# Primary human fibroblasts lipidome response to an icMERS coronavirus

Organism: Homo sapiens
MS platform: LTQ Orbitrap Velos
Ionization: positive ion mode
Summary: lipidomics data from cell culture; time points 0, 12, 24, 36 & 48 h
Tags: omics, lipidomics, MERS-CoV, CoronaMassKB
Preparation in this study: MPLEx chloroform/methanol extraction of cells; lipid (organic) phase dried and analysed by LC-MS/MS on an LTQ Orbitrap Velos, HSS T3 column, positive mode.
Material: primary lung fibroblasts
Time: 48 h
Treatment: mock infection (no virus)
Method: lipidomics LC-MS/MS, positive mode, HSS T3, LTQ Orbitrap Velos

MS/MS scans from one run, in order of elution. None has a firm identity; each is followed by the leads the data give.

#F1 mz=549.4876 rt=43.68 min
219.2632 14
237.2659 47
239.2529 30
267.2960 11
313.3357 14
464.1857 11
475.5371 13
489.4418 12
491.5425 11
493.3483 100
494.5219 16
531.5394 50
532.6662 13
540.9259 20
Ion formula C35H65O4+; adduct and structure open. This scan alone may not settle the call.

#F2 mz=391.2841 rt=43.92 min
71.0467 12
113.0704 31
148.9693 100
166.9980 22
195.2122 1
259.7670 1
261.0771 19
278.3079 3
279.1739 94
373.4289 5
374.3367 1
Tentative composition C24H39O4+. This scan alone may not settle the call. Some main peaks are unassigned, so the spectrum may be mixed.

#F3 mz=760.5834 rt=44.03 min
183.9791 100
505.4462 4
522.3538 2
524.5350 2
533.4603 2
575.5283 14 C37H69NO3+•
619.7489 10
632.1537 3
699.4417 2
700.8214 4
714.5498 2
717.1223 3
742.8264 7
743.6473 4
Tentatively the lipid PC 34:1 (C42H82NO8P, [M+H]+). Estimated probability 0.63.

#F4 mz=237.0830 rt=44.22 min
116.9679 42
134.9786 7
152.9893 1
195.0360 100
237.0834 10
Probably not a sample metabolite as such: calcium adduct ion, CaC8H21O3S+. Estimated probability 0.93.

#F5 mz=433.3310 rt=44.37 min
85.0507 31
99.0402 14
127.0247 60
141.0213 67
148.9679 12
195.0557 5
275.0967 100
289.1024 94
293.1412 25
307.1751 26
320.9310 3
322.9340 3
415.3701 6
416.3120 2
Tentative composition C27H45O4+. This scan alone may not settle the call. Some main peaks are unassigned, so the spectrum may be mixed.

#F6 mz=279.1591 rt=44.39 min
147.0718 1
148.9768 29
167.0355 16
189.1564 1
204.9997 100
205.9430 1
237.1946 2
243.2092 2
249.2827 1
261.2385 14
Ion formula C16H23O4+; adduct and structure open. This scan alone may not settle the call. Some main peaks are unassigned, so the spectrum may be mixed.

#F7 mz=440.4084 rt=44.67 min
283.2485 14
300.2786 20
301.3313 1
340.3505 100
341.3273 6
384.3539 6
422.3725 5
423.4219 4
Ion formula C27H54NO3+; adduct and structure open. This scan alone may not settle the call. Some main peaks are unassigned, so the spectrum may be mixed.

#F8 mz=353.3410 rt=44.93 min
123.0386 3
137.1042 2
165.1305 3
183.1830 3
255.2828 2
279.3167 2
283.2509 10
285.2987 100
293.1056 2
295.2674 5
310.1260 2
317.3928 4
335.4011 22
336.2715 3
Tentative composition C23H45O2+. This scan alone may not settle the call. Some main peaks are unassigned, so the spectrum may be mixed.
